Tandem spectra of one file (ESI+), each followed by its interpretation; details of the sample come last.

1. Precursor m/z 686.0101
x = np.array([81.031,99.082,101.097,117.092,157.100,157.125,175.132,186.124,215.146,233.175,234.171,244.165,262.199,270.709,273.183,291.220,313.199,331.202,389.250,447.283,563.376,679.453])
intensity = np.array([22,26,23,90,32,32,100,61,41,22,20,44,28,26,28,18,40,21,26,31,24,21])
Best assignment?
Low-mass fragments fit 157.100 C12H13+, 101.097 C6H13O+. No confident formula. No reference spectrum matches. RT 8.0 min.

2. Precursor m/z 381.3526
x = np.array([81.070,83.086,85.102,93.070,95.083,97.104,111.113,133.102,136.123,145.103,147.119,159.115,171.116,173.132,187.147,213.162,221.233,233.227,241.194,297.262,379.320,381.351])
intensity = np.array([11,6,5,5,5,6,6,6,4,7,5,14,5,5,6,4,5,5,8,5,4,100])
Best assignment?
Best ion formula, uncertain: C28H45+. RT 8.1 min.

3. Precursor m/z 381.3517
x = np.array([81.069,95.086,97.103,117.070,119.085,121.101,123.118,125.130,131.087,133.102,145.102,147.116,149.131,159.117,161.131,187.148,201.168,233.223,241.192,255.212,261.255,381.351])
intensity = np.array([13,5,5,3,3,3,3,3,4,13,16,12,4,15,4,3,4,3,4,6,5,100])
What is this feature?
Likely formula C28H48O2 ([M+H-2H2O]+, ion C28H45+). Likely class: Steroids and steroid derivatives. RT 8.1 min.
Structure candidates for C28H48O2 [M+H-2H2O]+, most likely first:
  0.10 CC(C)C(C)CCC(C)C1CCC2C3C(O)C=C4CC(O)CCC4(C)C3CCC12C
  0.90 not listed
Peaks:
  81.069 C6H9+
  95.086 C7H11+
  117.070 C9H9+
  119.085 C9H11+
  121.101 C9H13+
  133.102 C10H13+
  147.116 C11H15+
  149.131 C11H17+
  159.117 C12H15+
  187.148 C14H19+
  255.212 C19H27+
  381.351 C28H45+ precursor

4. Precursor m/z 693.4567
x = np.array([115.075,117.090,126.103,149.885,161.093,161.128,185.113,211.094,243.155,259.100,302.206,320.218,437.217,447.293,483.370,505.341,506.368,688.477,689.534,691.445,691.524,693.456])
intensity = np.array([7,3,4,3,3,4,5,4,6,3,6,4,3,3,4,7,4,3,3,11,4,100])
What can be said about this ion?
The ion is C37H66NaO10+. A better scan would help confirm this. RT 8.1 min.

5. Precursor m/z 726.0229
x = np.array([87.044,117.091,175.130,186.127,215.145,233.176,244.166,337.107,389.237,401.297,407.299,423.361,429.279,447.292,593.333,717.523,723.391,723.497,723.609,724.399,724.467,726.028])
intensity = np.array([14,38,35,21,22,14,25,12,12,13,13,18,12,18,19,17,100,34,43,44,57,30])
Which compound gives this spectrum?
Low-mass fragments fit 117.091 C6H13O2+, 87.044 C4H7O2+. No confident formula. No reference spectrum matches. RT 8.2 min.

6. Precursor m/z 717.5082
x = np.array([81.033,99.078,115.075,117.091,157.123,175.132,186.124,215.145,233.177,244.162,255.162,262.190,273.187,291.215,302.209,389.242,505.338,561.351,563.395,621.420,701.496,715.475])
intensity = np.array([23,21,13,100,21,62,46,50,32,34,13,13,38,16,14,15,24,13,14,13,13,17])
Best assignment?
Low-mass fragments fit 117.091 C6H13O2+, 115.075 C6H11O2+. No confident formula. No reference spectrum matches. RT 8.2 min.

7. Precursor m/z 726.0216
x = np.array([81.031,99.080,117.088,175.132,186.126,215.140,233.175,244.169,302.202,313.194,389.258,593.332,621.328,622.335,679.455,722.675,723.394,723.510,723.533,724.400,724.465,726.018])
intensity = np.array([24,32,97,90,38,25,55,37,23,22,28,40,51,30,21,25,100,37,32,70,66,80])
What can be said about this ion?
Low-mass fragments fit 99.080 C6H11O+. No confident formula. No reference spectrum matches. RT 8.2 min.

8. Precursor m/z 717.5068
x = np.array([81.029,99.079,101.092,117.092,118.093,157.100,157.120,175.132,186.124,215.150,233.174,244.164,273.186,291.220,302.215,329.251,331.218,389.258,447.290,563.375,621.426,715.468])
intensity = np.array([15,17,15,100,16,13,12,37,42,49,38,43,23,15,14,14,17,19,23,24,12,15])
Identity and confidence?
Low-mass fragments fit 117.092 C6H13O2+. No confident formula. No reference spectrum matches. RT 8.2 min.

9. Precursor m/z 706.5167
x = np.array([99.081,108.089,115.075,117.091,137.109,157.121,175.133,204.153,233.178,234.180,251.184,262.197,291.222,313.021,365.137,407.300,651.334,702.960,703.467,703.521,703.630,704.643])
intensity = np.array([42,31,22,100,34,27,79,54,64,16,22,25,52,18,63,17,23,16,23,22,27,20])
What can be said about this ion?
Low-mass fragments fit 99.081 C6H11O+. No confident formula. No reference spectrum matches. RT 8.2 min.

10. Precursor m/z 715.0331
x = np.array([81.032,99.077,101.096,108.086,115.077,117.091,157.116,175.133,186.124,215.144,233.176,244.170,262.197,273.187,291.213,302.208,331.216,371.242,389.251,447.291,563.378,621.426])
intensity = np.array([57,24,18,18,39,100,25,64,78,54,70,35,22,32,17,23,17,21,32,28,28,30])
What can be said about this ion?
Low-mass fragments fit 101.096 C6H13O+. No confident formula. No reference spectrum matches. RT 8.2 min.

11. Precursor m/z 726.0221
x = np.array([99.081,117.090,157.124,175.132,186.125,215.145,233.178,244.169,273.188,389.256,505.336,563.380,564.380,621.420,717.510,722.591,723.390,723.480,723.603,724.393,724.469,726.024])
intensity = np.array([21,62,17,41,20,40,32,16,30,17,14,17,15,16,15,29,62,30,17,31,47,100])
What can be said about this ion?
Low-mass fragments fit 99.081 C6H11O+. No confident formula. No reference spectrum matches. RT 8.2 min.

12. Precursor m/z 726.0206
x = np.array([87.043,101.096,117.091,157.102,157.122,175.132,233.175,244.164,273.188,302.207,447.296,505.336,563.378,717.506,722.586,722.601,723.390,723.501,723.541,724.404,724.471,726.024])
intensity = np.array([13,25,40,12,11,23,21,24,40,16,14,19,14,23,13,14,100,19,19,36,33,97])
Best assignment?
Low-mass fragments fit 157.102 C12H13+. No confident formula. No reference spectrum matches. RT 8.2 min.

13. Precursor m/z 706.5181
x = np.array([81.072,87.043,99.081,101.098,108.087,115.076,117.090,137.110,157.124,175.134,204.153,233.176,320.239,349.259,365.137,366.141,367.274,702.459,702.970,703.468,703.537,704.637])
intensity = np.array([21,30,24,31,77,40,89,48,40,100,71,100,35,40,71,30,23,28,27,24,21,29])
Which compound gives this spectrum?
Low-mass fragments fit 99.081 C6H11O+, 87.043 C4H7O2+. No confident formula. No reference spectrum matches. RT 8.2 min.

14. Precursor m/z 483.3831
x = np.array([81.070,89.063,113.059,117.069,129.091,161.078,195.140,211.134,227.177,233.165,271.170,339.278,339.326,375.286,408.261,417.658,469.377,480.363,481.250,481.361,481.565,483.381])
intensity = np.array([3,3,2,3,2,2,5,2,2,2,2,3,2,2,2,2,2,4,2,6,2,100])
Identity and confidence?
Best ion formula, uncertain: C32H51O3+. A better scan would help confirm this. RT 8.2 min.

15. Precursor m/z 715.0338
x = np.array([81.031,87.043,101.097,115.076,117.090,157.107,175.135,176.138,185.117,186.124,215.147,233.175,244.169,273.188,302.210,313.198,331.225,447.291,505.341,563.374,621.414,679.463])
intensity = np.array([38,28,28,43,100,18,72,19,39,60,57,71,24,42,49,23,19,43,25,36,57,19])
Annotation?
Low-mass fragments fit 157.107 C6H13N4O+, 115.076 C6H11O2+. No confident formula. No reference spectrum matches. RT 8.2 min.

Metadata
Species: Homo sapiens
Mass spectrometer: maXis
Material: feces
Study: Danone fermentation study
